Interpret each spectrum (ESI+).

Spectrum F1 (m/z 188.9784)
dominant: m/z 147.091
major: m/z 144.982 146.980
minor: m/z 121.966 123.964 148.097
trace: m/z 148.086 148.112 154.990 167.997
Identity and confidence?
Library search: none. No confident formula. Retention 1536 s.

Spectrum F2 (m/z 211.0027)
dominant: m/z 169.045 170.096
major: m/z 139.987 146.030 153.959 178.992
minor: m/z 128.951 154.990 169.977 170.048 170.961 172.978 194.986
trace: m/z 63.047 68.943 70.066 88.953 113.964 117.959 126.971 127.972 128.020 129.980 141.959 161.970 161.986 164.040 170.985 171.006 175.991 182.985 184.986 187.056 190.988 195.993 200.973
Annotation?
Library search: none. No confident formula. Retention 1536 s.

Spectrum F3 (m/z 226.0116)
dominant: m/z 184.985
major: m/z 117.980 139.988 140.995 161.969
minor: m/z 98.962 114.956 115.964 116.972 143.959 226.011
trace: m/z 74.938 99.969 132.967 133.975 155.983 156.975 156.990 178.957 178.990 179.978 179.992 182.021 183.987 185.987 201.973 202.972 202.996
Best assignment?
Reads as inorganic or metal-containing ion. (p = 0.80). Retention 1537 s.

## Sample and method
The study covers: Maribacter ulvicola strain DSM 15366, Algoriphagus sp. PR1, Zobellia uliginosa, Labrenzia sp. 011
Extract: SPE with methanol steps (20, 50, 100%)
Medium: marine broth
Study: SPE extracts of four marine bacteria cultured in marine broth
